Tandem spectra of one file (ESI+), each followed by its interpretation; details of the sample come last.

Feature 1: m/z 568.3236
productMz: 86.096; ab: 1; id: C5H12N+ | productMz: 95.085; ab: 2; id: C7H11+ | productMz: 98.021; ab: 2; id: C2H5NNaO2+ | productMz: 107.085; ab: 1; id: C8H11+ | productMz: 109.101; ab: 1; id: C8H13+ | productMz: 201.163; ab: 1 | productMz: 238.107; ab: 1; id: C12H16NO4+ | productMz: 380.330; ab: 2 | productMz: 402.312; ab: 2; id: C27H41NNa+ | productMz: 416.290; ab: 1 | productMz: 418.308; ab: 2; id: C27H41NNaO+ | productMz: 424.322; ab: 1 | productMz: 428.292; ab: 2; id: C28H39NNaO+ | productMz: 433.273; ab: 1 | productMz: 434.302; ab: 1; id: C27H41NNaO2+ | productMz: 446.303; ab: 21; id: C28H41NNaO2+ | productMz: 450.299; ab: 1 | productMz: 462.333; ab: 1; id: C29H45NNaO2+ | productMz: 477.298; ab: 1 | productMz: 478.329; ab: 9; id: C29H45NNaO3+ | productMz: 490.289; ab: 3; id: C26H43NaO7+• | productMz: 493.298; ab: 1 | productMz: 494.323; ab: 11; id: C29H45NNaO4+ | productMz: 495.304; ab: 2 | productMz: 506.323; ab: 10; id: C30H45NNaO4+ | productMz: 508.289; ab: 1 | productMz: 550.313; ab: 6; id: C31H45NNaO6+ | productMz: 568.324; ab: 100; id: precursor
Annotation: C31H47NNaO7+; most likely C31H47NO7 as [M+Na]+. No structure assigned. It comes off at 6.9 min.

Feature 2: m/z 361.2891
productMz: 69.070; ab: 14; id: C5H9+ | productMz: 81.070; ab: 15; id: C6H9+ | productMz: 83.086; ab: 11; id: C6H11+ | productMz: 95.086; ab: 28; id: C7H11+ | productMz: 107.086; ab: 14; id: C8H11+ | productMz: 109.101; ab: 23; id: C8H13+ | productMz: 121.101; ab: 22 | productMz: 123.117; ab: 14 | productMz: 131.085; ab: 10; id: C10H11+ | productMz: 135.117; ab: 16 | productMz: 143.085; ab: 46; id: C11H11+ | productMz: 145.101; ab: 100; id: C11H13+ | productMz: 157.101; ab: 24; id: C12H13+ | productMz: 159.117; ab: 21; id: C12H15+ | productMz: 167.085; ab: 10; id: C13H11+ | productMz: 169.101; ab: 48; id: C13H13+ | productMz: 171.117; ab: 34; id: C13H15+ | productMz: 177.164; ab: 20; id: C13H21+ | productMz: 181.101; ab: 38; id: C14H13+ | productMz: 183.117; ab: 33; id: C14H15+ | productMz: 185.132; ab: 20; id: C14H17+ | productMz: 191.179; ab: 56; id: C14H23+ | productMz: 195.117; ab: 19; id: C15H15+ | productMz: 203.179; ab: 19; id: C15H23+ | productMz: 209.132; ab: 22; id: C16H17+ | productMz: 223.148; ab: 15; id: C17H19+ | productMz: 237.164; ab: 17; id: C18H21+ | productMz: 361.289; ab: 85; id: precursor
Annotation: Tentative composition C27H37+. A better scan would help confirm this. It comes off at 6.9 min.

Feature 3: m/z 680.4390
productMz: 55.055; ab: 17; id: C4H7+ | productMz: 69.034; ab: 3 | productMz: 79.054; ab: 3 | productMz: 83.049; ab: 20; id: C5H7O+ | productMz: 85.028; ab: 5; id: C4H5O2+ | productMz: 93.070; ab: 6; id: C7H9+ | productMz: 97.065; ab: 3 | productMz: 99.080; ab: 5; id: C6H11O+ | productMz: 101.060; ab: 22; id: C5H9O2+ | productMz: 105.070; ab: 3 | productMz: 108.011; ab: 3 | productMz: 119.085; ab: 16; id: C9H11+ | productMz: 121.065; ab: 5; id: C8H9O+ | productMz: 123.044; ab: 4 | productMz: 123.080; ab: 3 | productMz: 126.022; ab: 100; id: C2H8NO3S+ | productMz: 137.096; ab: 9; id: C9H13O+ | productMz: 147.080; ab: 9; id: C10H11O+ | productMz: 165.091; ab: 19; id: C10H13O2+ | productMz: 183.101; ab: 21; id: C10H15O3+ | productMz: 192.032; ab: 14; id: C6H10NO4S+ | productMz: 208.064; ab: 16; id: C7H14NO4S+ | productMz: 264.090; ab: 3 | productMz: 266.069; ab: 11; id: C9H16NO6S+ | productMz: 290.105; ab: 16; id: C12H20NO5S+ | productMz: 308.116; ab: 83; id: C12H22NO6S+ | productMz: 310.072; ab: 5 | productMz: 326.126; ab: 21; id: C12H24NO7S+
Annotation: [M+H]+ of C34H65NO10S; a weak lead is Carteriosulfonic acid C, CCCCCC=CC(O)CCCCCCCCCCCCCC(=O)OC(C)CC(O)C(O)CC(O)CCC(=O)NCCS(=O)(=O)O or something close to it. It comes off at 6.9 min.
Chance of each structure for C34H65NO10S [M+H]+: 32% Carteriosulfonic acid C, CCCCCC=CC(O)CCCCCCCCCCCCCC(=O)OC(C)CC(O)C(O)CC(O)CCC(=O)NCCS(=O)(=O)O | 68% not listed

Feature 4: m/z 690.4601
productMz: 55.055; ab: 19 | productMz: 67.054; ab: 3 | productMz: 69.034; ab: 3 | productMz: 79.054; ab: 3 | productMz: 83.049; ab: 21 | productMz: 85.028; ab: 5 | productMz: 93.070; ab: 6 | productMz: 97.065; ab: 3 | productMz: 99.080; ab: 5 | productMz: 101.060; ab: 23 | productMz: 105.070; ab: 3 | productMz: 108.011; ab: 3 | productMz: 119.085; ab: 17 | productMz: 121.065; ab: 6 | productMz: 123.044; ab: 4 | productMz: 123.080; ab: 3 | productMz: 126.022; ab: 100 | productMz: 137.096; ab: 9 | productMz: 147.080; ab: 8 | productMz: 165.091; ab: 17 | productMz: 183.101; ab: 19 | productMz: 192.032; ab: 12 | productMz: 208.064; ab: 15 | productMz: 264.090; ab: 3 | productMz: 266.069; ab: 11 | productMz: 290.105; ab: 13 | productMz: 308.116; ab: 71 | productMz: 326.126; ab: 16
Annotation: Ranked ion formulas (unconfirmed): C36H68NO9S+ (100% of fragment height). Under C36H68NO9S+: peaks explained: 326.126 C12H24NO7S+, 308.116 C12H22NO6S+, 290.105 C12H20NO5S+, 266.069 C9H16NO6S+, 208.064 C7H14NO4S+, 192.032 C6H10NO4S+, 183.101 C10H15O3+, 165.091 C10H13O2+, 147.080 C10H11O+, 137.096 C9H13O+, 121.065 C8H9O+, 119.085 C9H11+, 101.060 C5H9O2+, 99.080 C6H11O+, 93.070 C7H9+, 85.028 C4H5O2+, 83.049 C5H7O+, 55.055 C4H7+. It comes off at 7.0 min.

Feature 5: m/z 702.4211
productMz: 148.004; ab: 49 | productMz: 181.047; ab: 6; id: C7H10NaO4+ | productMz: 205.083; ab: 3 | productMz: 223.094; ab: 47; id: C10H16NaO4+ | productMz: 241.082; ab: 2 | productMz: 241.105; ab: 31 | productMz: 288.050; ab: 2 | productMz: 294.076; ab: 2 | productMz: 312.088; ab: 4 | productMz: 330.099; ab: 4 | productMz: 348.108; ab: 20 | productMz: 350.063; ab: 3 | productMz: 377.302; ab: 7; id: C22H42NaO3+ | productMz: 463.303; ab: 5; id: C25H44NaO6+ | productMz: 479.296; ab: 4; id: C25H44NaO7+ | productMz: 541.388; ab: 2 | productMz: 559.396; ab: 53 | productMz: 577.407; ab: 100; id: C32H58NaO7+
Annotation: C34H65NNaO10S+; most likely C34H65NO10S as [M+Na]+. No structure assigned. This ion alone may not settle the call. It comes off at 7.0 min.

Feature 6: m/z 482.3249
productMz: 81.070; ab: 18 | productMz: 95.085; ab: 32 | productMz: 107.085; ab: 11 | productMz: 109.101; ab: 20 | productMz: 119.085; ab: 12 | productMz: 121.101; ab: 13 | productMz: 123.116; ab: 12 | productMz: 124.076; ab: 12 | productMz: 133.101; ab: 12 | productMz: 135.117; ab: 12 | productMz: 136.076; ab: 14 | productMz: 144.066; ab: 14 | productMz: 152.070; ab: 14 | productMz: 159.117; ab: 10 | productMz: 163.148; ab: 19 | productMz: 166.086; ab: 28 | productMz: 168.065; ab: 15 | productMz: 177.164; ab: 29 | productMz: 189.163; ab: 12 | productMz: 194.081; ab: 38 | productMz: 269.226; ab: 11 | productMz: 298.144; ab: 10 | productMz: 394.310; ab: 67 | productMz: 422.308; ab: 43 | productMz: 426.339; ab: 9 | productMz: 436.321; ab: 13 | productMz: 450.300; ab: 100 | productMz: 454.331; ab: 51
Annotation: Neutral losses: CO to 454.331, CH4O to 450.300. Ranked ion formulas (unconfirmed): C30H44NO4+ (93% of fragment height). The first would be C30H43NO4 as [M+H]+. Under C30H44NO4+: fragment formulas: 454.331 C29H44NO3+, 450.300 C29H40NO3+, 436.321 C29H42NO2+, 394.310 C27H40NO+, 298.144 C18H20NO3+, 269.226 C20H29+, 194.081 C10H12NO3+, 189.163 C14H21+, 177.164 C13H21+, 168.065 C8H10NO3+, 166.086 C9H12NO2+, 163.148 C12H19+, 159.117 C12H15+, 152.070 C8H10NO2+, 144.066 C6H10NO3+, 136.076 C8H10NO+, 124.076 C7H10NO+, 119.085 C9H11+, 109.101 C8H13+, 107.085 C8H11+, 95.085 C7H11+, 81.070 C6H9+. It comes off at 7.1 min.

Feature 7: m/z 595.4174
productMz: 181.047; ab: 3; id: C7H10NaO4+ | productMz: 223.094; ab: 20; id: C10H16NaO4+ | productMz: 241.104; ab: 1 | productMz: 395.313; ab: 13; id: C22H44NaO4+ | productMz: 595.417; ab: 100; id: precursor
Annotation: C32H60NaO8+; most likely C32H60O8 as [M+Na]+. No structure assigned. It comes off at 7.0 min.

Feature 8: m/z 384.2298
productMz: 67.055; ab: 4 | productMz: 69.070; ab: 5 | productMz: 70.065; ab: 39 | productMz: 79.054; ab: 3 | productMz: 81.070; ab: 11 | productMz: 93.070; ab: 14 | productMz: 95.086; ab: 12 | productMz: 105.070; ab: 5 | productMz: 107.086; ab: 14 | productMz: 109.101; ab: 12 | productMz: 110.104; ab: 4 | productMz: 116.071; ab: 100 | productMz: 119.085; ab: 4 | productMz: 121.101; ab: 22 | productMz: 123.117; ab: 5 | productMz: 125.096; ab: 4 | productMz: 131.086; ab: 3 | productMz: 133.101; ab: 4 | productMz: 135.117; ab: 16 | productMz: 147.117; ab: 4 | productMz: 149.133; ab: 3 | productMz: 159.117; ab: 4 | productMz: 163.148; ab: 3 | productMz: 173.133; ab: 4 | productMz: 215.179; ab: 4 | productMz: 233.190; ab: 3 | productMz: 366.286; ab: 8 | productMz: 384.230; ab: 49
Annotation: Fragments with one fitting formula: 116.071 C5H10NO2+, 109.101 C8H13+, 107.086 C8H11+, 95.086 C7H11+, 93.070 C7H9+, 81.070 C6H9+, 70.065 C4H8N+. Ranked ion formulas (unconfirmed): C20H35NO4P+ (93% of fragment height). It comes off at 6.8 min.

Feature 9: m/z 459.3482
productMz: 69.070; ab: 21; id: C5H9+ | productMz: 81.070; ab: 41; id: C6H9+ | productMz: 83.086; ab: 29; id: C6H11+ | productMz: 95.086; ab: 84; id: C7H11+ | productMz: 107.085; ab: 28; id: C8H11+ | productMz: 109.101; ab: 61; id: C8H13+ | productMz: 119.085; ab: 43; id: C9H11+ | productMz: 121.101; ab: 32 | productMz: 123.117; ab: 42 | productMz: 133.101; ab: 28 | productMz: 135.117; ab: 25 | productMz: 145.101; ab: 28; id: C11H13+ | productMz: 147.117; ab: 22; id: C11H15+ | productMz: 151.148; ab: 23; id: C11H19+ | productMz: 157.101; ab: 21; id: C12H13+ | productMz: 159.117; ab: 39; id: C12H15+ | productMz: 161.132; ab: 24; id: C12H17+ | productMz: 163.075; ab: 26; id: C10H11O2+ | productMz: 163.148; ab: 25; id: C12H19+ | productMz: 171.117; ab: 28; id: C13H15+ | productMz: 173.133; ab: 27; id: C13H17+ | productMz: 177.164; ab: 65; id: C13H21+ | productMz: 185.133; ab: 32; id: C14H17+ | productMz: 187.148; ab: 26; id: C14H19+ | productMz: 203.143; ab: 24; id: C14H19O+ | productMz: 229.158; ab: 51; id: C16H21O+ | productMz: 243.174; ab: 24; id: C17H23O+ | productMz: 381.316; ab: 100; id: C27H41O+
Annotation: C29H47O4+; most likely C29H46O4 as [M+H]+. No structure assigned. Class: Prenol lipids. It comes off at 6.8 min.

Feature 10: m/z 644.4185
productMz: 67.055; ab: 2 | productMz: 79.054; ab: 7; id: C6H7+ | productMz: 81.070; ab: 6; id: C6H9+ | productMz: 93.070; ab: 7; id: C7H9+ | productMz: 95.086; ab: 8; id: C7H11+ | productMz: 97.065; ab: 3 | productMz: 105.070; ab: 4 | productMz: 107.085; ab: 35; id: C8H11+ | productMz: 109.101; ab: 2 | productMz: 121.101; ab: 12 | productMz: 123.080; ab: 8; id: C8H11O+ | productMz: 125.060; ab: 3 | productMz: 126.022; ab: 100; id: C2H8NO3S+ | productMz: 131.086; ab: 4; id: C10H11+ | productMz: 141.091; ab: 7; id: C8H13O2+ | productMz: 149.096; ab: 58; id: C10H13O+ | productMz: 165.090; ab: 3 | productMz: 167.107; ab: 7; id: C10H15O2+ | productMz: 192.032; ab: 3 | productMz: 206.048; ab: 2 | productMz: 224.059; ab: 2 | productMz: 248.095; ab: 22; id: C10H18NO4S+ | productMz: 250.074; ab: 57; id: C9H16NO5S+ | productMz: 274.111; ab: 16; id: C12H20NO4S+ | productMz: 292.121; ab: 34; id: C12H22NO5S+ | productMz: 310.132; ab: 32; id: C12H24NO6S+ | productMz: 335.294; ab: 7; id: C22H39O2+
Annotation: Tentative composition C34H62NO8S+. This ion alone may not settle the call. It comes off at 6.8 min.

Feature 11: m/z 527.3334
productMz: 95.085; ab: 2 | productMz: 97.065; ab: 8; id: C6H9O+ | productMz: 119.085; ab: 2 | productMz: 123.042; ab: 3 | productMz: 133.101; ab: 2 | productMz: 171.116; ab: 2 | productMz: 173.132; ab: 2 | productMz: 313.252; ab: 10; id: C22H33O+ | productMz: 407.292; ab: 62; id: C26H40NaO2+ | productMz: 467.313; ab: 100; id: C28H44NaO4+
Annotation: [M+Na]+ of C30H48O6; a weak lead is CCOC(=O)CCC(C)C1CCC2C3CC(OC(C)=O)C4CC(OC(C)=O)CCC4(C)C3CCC12C or something close to it. It comes off at 7.1 min.
Chance of each structure for C30H48O6 [M+Na]+: 15% CC(=O)OCCCC(C)C1CCC2C3CC(OC(C)=O)C4CC(OC(C)=O)CCC4(C)C3CCC12C | 12% CCOC(=O)CCC(C)C1CCC2C3CC(OC(C)=O)C4CC(OC(C)=O)CCC4(C)C3CCC12C | 4% CCOC(=O)CCC(C)C1CCC2C3C(OC(C)=O)CC4CC(OC(C)=O)CCC4(C)C3CCC12C | 69% not listed

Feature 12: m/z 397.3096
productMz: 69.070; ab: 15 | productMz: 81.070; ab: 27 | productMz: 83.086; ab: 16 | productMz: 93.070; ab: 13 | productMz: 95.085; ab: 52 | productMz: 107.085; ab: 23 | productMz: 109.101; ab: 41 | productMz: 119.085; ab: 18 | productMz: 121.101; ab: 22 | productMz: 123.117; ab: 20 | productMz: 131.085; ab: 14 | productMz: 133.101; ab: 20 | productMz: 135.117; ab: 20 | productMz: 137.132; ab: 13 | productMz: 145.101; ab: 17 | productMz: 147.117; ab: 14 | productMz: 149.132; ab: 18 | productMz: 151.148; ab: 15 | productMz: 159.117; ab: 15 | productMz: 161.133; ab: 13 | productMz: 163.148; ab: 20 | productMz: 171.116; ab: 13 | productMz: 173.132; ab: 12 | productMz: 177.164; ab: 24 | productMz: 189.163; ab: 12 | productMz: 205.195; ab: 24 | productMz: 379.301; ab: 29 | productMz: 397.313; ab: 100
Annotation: Fragments with one fitting formula: 173.132 C13H17+, 171.116 C13H15+, 163.148 C12H19+, 161.133 C12H17+, 159.117 C12H15+, 151.148 C11H19+, 149.132 C11H17+, 147.117 C11H15+, 145.101 C11H13+, 137.132 C10H17+, 131.085 C10H11+, 119.085 C9H11+, 109.101 C8H13+, 107.085 C8H11+, 95.085 C7H11+, 93.070 C7H9+, 83.086 C6H11+, 81.070 C6H9+, 69.070 C5H9+. It comes off at 7.0 min.

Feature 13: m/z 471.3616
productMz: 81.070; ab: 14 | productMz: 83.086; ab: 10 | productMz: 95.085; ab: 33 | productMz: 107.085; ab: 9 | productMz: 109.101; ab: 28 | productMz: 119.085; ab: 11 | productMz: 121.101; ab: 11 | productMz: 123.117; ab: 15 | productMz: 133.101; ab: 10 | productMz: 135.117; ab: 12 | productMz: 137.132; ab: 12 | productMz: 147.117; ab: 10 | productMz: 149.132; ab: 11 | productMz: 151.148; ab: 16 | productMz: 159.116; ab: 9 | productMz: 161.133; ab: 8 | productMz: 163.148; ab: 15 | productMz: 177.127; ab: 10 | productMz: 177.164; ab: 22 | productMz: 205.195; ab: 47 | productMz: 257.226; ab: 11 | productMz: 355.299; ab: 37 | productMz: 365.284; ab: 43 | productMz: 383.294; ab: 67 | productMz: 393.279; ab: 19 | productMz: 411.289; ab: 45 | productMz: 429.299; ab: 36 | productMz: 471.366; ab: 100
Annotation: Fragments with one fitting formula: 163.148 C12H19+, 161.133 C12H17+, 159.116 C12H15+, 151.148 C11H19+, 149.132 C11H17+, 147.117 C11H15+, 137.132 C10H17+, 119.085 C9H11+, 109.101 C8H13+, 107.085 C8H11+, 95.085 C7H11+, 83.086 C6H11+, 81.070 C6H9+. It comes off at 7.0 min.

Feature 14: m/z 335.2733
productMz: 67.055; ab: 5; id: C5H7+ | productMz: 69.070; ab: 7; id: C5H9+ | productMz: 81.070; ab: 27; id: C6H9+ | productMz: 83.086; ab: 10; id: C6H11+ | productMz: 95.085; ab: 54; id: C7H11+ | productMz: 97.101; ab: 5; id: C7H13+ | productMz: 109.101; ab: 17; id: C8H13+ | productMz: 117.070; ab: 18; id: C9H9+ | productMz: 123.117; ab: 5 | productMz: 137.132; ab: 12; id: C10H17+ | productMz: 145.101; ab: 6; id: C11H13+ | productMz: 151.148; ab: 21; id: C11H19+ | productMz: 155.085; ab: 7; id: C12H11+ | productMz: 157.101; ab: 8; id: C12H13+ | productMz: 159.117; ab: 9; id: C12H15+ | productMz: 169.101; ab: 12; id: C13H13+ | productMz: 171.117; ab: 9; id: C13H15+ | productMz: 181.101; ab: 9; id: C14H13+ | productMz: 183.117; ab: 85; id: C14H15+ | productMz: 185.132; ab: 14; id: C14H17+ | productMz: 197.132; ab: 32; id: C15H17+ | productMz: 205.195; ab: 8; id: C15H25+ | productMz: 209.132; ab: 6; id: C16H17+ | productMz: 223.148; ab: 13; id: C17H19+ | productMz: 225.163; ab: 5; id: C17H21+ | productMz: 237.164; ab: 7; id: C18H21+ | productMz: 279.211; ab: 17; id: C21H27+ | productMz: 335.273; ab: 100; id: precursor
Annotation: Tentative composition C25H35+. It comes off at 6.9 min.

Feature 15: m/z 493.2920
productMz: 81.070; ab: 13; id: C6H9+ | productMz: 83.086; ab: 7; id: C6H11+ | productMz: 95.085; ab: 21; id: C7H11+ | productMz: 97.101; ab: 7; id: C7H13+ | productMz: 109.101; ab: 15; id: C8H13+ | productMz: 111.117; ab: 9; id: C8H15+ | productMz: 117.070; ab: 27; id: C9H9+ | productMz: 118.073; ab: 10 | productMz: 123.117; ab: 13 | productMz: 131.085; ab: 41; id: C10H11+ | productMz: 132.089; ab: 21 | productMz: 137.133; ab: 11; id: C10H17+ | productMz: 138.136; ab: 6 | productMz: 147.117; ab: 8; id: C11H15+ | productMz: 151.148; ab: 14; id: C11H19+ | productMz: 152.151; ab: 7 | productMz: 159.080; ab: 20; id: C11H11O+ | productMz: 160.084; ab: 11 | productMz: 171.117; ab: 8; id: C13H15+ | productMz: 207.211; ab: 7; id: C15H27+ | productMz: 208.214; ab: 8 | productMz: 223.108; ab: 8 | productMz: 271.242; ab: 14; id: C20H31+ | productMz: 337.289; ab: 9; id: C25H37+ | productMz: 338.292; ab: 42 | productMz: 380.302; ab: 8 | productMz: 433.271; ab: 11; id: C27H38NaO3+ | productMz: 493.290; ab: 100; id: precursor
Annotation: C29H42NaO5+; most likely C29H42O5 as [M+Na]+. No structure assigned. This ion alone may not settle the call. It comes off at 6.8 min.

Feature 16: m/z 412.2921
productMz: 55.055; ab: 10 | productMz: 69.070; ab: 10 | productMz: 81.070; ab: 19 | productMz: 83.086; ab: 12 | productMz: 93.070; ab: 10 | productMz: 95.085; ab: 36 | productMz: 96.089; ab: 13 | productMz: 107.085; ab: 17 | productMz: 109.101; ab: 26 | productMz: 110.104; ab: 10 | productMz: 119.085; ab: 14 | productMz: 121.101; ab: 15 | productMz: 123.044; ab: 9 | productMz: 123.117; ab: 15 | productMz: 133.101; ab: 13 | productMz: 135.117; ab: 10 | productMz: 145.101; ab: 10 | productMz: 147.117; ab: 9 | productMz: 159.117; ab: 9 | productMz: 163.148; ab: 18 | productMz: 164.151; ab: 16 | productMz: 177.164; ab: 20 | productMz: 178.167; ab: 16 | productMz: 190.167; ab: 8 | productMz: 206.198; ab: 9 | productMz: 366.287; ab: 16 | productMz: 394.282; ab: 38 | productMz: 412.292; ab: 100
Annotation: Composition C27H39O3+; not identified further. Class: Prenol lipids. What was isolated is the M+1 isotope of that ion. It comes off at 7.1 min.

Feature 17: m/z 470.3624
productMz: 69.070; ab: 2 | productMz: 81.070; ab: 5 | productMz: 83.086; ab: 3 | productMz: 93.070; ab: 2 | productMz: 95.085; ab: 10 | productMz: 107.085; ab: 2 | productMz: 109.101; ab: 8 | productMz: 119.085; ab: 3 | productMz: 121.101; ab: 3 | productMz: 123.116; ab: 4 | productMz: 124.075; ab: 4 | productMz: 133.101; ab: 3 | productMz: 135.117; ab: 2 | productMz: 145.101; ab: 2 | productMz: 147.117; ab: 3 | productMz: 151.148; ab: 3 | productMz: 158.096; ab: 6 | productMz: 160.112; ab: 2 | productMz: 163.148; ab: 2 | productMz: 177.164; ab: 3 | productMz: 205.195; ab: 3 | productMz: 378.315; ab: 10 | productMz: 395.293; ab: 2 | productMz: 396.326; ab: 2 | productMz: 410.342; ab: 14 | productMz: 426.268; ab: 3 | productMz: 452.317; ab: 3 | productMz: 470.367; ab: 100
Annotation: Neutral losses: C2H4O2 to 410.342. Ranked ion formulas (unconfirmed): C30H48NO3+ (92% of fragment height). Under C30H48NO3+: fragment formulas: 410.342 C28H44NO+, 396.326 C27H42NO+, 395.293 C27H39O2+, 378.315 C27H40N+, 205.195 C15H25+, 177.164 C13H21+, 163.148 C12H19+, 160.112 C11H14N+, 158.096 C11H12N+, 151.148 C11H19+, 147.117 C11H15+, 145.101 C11H13+, 124.075 C7H10NO+, 119.085 C9H11+, 109.101 C8H13+, 107.085 C8H11+, 95.085 C7H11+, 93.070 C7H9+, 83.086 C6H11+, 81.070 C6H9+, 69.070 C5H9+. It comes off at 7.0 min.

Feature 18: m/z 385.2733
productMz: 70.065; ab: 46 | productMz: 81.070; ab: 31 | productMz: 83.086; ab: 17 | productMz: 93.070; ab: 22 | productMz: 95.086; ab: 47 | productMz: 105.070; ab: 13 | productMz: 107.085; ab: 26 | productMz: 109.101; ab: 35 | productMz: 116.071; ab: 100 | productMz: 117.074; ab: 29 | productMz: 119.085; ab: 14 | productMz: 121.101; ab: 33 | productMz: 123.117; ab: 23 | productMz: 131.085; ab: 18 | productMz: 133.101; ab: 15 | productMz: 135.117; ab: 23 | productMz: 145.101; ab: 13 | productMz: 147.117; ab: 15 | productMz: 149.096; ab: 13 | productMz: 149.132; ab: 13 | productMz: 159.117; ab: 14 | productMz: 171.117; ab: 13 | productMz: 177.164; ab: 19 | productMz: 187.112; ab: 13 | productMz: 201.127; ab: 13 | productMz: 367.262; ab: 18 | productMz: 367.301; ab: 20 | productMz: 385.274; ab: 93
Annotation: Neutral losses: H2O to 367.262. Fragments with one fitting formula: 171.117 C13H15+, 159.117 C12H15+, 149.132 C11H17+, 149.096 C10H13O+, 147.117 C11H15+, 145.101 C11H13+, 131.085 C10H11+, 119.085 C9H11+, 116.071 C5H10NO2+, 109.101 C8H13+, 107.085 C8H11+, 105.070 C8H9+, 95.086 C7H11+, 93.070 C7H9+, 83.086 C6H11+, 81.070 C6H9+, 70.065 C4H8N+. It comes off at 6.8 min.

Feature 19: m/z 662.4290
productMz: 67.055; ab: 3 | productMz: 79.054; ab: 8; id: C6H7+ | productMz: 81.070; ab: 6; id: C6H9+ | productMz: 83.049; ab: 2 | productMz: 93.070; ab: 8; id: C7H9+ | productMz: 95.085; ab: 6; id: C7H11+ | productMz: 97.065; ab: 4 | productMz: 105.070; ab: 5; id: C8H9+ | productMz: 107.049; ab: 2 | productMz: 107.085; ab: 42; id: C8H11+ | productMz: 108.011; ab: 2 | productMz: 109.101; ab: 2 | productMz: 121.101; ab: 15 | productMz: 123.080; ab: 5; id: C8H11O+ | productMz: 125.060; ab: 4 | productMz: 126.022; ab: 100; id: C2H8NO3S+ | productMz: 131.085; ab: 6; id: C10H11+ | productMz: 141.091; ab: 8; id: C8H13O2+ | productMz: 149.096; ab: 66; id: C10H13O+ | productMz: 167.107; ab: 9; id: C10H15O2+ | productMz: 248.095; ab: 5; id: C10H18NO4S+ | productMz: 250.074; ab: 55; id: C9H16NO5S+ | productMz: 274.111; ab: 21; id: C12H20NO4S+ | productMz: 292.121; ab: 47; id: C12H22NO5S+ | productMz: 308.115; ab: 4 | productMz: 310.132; ab: 34; id: C12H24NO6S+ | productMz: 335.294; ab: 8; id: C22H39O2+
Annotation: Tentative composition C34H64NO9S+. It comes off at 6.8 min.

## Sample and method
Source given for the study: environmental samples
MS platform: Q Exactive
Method: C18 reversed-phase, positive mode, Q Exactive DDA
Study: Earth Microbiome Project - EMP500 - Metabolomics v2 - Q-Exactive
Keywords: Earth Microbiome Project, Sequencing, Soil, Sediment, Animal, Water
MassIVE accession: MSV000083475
